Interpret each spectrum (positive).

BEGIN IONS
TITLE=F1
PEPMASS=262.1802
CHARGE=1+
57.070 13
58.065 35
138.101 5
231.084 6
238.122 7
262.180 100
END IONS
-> The ion is C16H24NO2+. Estimated probability 0.99. It comes off at 518 s.
Assigned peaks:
  57.070 C4H9+
  58.065 C3H8N+
  262.180 C16H24NO2+ (precursor)
Structure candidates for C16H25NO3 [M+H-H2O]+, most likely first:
  Axomadol, COc1cccc(C2(O)CC(O)CCC2CN(C)C)c1 (30%)
  not listed (70%)

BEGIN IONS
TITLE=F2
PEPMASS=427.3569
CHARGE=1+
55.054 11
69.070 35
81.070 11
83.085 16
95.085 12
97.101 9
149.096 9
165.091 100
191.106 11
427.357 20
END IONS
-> C29H47O2+; most likely C29H46O2 as [M+H]+. No structure assigned. Likely class: Prenol lipids. Estimated probability 0.81. It comes off at 517 s.
Assigned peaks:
  55.054 C4H7+
  69.070 C5H9+
  81.070 C6H9+
  83.085 C6H11+
  95.085 C7H11+
  97.101 C7H13+
  149.096 C10H13O+
  165.091 C10H13O2+
  191.106 C12H15O2+
  427.357 C29H47O2+ (precursor)
Structure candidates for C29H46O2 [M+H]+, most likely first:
  CC(C)=CCCC(C)=CCCC(C)CCCC1(C)CCc2c(C)c(O)c(C)c(C)c2O1 (49%)
  not listed (51%)

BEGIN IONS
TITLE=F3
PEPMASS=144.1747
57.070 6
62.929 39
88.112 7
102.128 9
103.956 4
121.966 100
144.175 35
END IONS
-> Ion formula probably C9H22N+. Some main peaks are unassigned, so the spectrum may be mixed. It comes off at 513 s.

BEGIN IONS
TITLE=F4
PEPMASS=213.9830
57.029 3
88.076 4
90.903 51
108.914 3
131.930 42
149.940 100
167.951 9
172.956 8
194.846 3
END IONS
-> Likely inorganic or metal-containing ion. Estimated probability 0.80. It comes off at 515 s.

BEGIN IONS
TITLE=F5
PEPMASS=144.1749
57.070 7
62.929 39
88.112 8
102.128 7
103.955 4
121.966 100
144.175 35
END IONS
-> Ion formula probably C9H22N+. Some main peaks are unassigned, so the spectrum may be mixed. It comes off at 520 s.

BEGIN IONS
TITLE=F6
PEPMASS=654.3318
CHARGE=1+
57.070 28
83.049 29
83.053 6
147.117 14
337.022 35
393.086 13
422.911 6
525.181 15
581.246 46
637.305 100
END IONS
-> Ion formula probably C33H54NO8P2+. Estimated probability 0.79. It comes off at 510 s.
Assigned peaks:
  57.070 C4H9+
  83.049 C5H7O+
  147.117 C11H15+
  337.022 C11H15O8P2+
  393.086 C15H23O8P2+
  525.181 C25H35O8P2+
  637.305 C33H51O8P2+ (loss of NH3)
Structure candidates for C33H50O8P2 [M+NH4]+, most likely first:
  CC(C)(C)c1ccc(OP2(=O)OCC3(CO2)COP(=O)(Oc2ccc(C(C)(C)C)cc2C(C)(C)C)OC3)c(C(C)(C)C)c1 (51%)
  not listed (49%)

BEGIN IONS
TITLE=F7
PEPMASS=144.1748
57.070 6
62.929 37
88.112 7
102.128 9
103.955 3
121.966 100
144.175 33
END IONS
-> Ion formula probably C9H22N+. Some main peaks are unassigned, so the spectrum may be mixed. It comes off at 517 s.

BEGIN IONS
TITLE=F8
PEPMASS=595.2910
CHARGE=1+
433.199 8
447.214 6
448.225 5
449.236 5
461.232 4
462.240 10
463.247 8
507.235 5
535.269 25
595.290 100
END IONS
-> Ion formula probably C35H39N4O5+. Likely class: Tetrapyrroles and derivatives. Estimated probability 0.57. It comes off at 511 s.
Assigned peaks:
  447.214 C26H29N3O4+•
  449.236 C31H31NO2+•
  535.269 C33H35N4O3+ (loss of C2H4O2)
  595.290 C35H39N4O5+ (precursor)
Structure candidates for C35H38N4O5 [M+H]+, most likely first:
  C=Cc1c(C)c2cc3[nH]c(cc4nc(cc5nc(cc1[nH]2)C(C)=C5CCC(=O)O)C(CCC(=O)O)=C4C)c(C)c3CCOC (8%)
  C=Cc1c2[nH]c(c1C)C=C1NC(=C3c4[nH]c(c(C)c4C(=O)C3C(=O)O)C=c3[nH]c(c(C)c3CC)=C2)C(CCC(=O)OC)C1C (6%)
  C=Cc1c2[nH]c(c1C)C(O)=c1[nH]c(c(CCC(=O)O)c1C)=Cc1[nH]c(c(C)c1CCCC(=O)O)C=c1[nH]c(c(C)c1C=C)=C2 (in silico) (4%)
  not listed (82%)

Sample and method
Organism: Mus musculus
Instrument: Q Exactive
Material: feces
Strain: C57BL/6J
Method: Q Exactive
Dataset: Hyperglycemic Gut Antibiotic Resilience
Accession: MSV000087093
